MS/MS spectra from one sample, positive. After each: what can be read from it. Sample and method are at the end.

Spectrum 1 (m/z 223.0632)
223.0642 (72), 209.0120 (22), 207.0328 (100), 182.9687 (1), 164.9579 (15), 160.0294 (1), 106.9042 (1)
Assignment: Likely siloxane background ion. Retention time: 619 s.

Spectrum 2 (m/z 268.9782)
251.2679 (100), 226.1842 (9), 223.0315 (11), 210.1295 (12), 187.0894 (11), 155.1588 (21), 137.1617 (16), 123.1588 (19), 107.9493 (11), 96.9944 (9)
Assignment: Likely inorganic or metal-containing ion. A better scan would help confirm this. Retention time: 621 s.

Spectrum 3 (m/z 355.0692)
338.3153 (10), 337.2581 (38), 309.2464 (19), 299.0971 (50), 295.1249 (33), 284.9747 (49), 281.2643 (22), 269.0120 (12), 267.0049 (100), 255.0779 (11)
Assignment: Likely siloxane background ion. A better scan would help confirm this. Retention time: 625 s.

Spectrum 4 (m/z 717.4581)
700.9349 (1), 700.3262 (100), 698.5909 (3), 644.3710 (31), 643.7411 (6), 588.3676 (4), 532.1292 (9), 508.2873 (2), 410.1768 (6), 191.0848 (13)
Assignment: Best ion formula, uncertain: C42H61N4O6+. A better scan would help confirm this. Some main peaks are unassigned, so the spectrum may be mixed. Retention time: 633 s.

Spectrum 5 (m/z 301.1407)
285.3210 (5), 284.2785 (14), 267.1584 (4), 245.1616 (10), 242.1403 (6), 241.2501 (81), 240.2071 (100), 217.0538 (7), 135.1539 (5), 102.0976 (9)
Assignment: Best ion formula, uncertain: C16H22NaO4+. A better scan would help confirm this. Some main peaks are unassigned, so the spectrum may be mixed. Retention time: 640 s.

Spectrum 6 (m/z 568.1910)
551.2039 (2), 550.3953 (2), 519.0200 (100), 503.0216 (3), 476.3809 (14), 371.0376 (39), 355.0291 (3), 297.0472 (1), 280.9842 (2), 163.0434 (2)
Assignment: Likely siloxane background ion. A better scan would help confirm this. Retention time: 667 s.

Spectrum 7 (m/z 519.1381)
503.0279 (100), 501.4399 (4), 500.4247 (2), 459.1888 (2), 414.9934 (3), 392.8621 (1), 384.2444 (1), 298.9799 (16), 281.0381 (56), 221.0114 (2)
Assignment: Likely siloxane background ion. A better scan would help confirm this. Retention time: 669 s.

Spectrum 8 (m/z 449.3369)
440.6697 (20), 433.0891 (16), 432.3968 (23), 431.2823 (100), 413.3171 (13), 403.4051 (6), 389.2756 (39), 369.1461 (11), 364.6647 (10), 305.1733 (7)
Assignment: Best ion formula, uncertain: C26H45N2O4+. A better scan would help confirm this. Some main peaks are unassigned, so the spectrum may be mixed. Retention time: 672 s.

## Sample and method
Organism or sample type: Homo sapiens
Mass spectrometer: LTQ Velos ETD
Preparation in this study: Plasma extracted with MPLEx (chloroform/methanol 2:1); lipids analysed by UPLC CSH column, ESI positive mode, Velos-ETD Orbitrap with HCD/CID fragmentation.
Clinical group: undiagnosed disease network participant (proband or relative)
Method: LC-MS/MS lipidomics, positive mode
Material: blood plasma
Project: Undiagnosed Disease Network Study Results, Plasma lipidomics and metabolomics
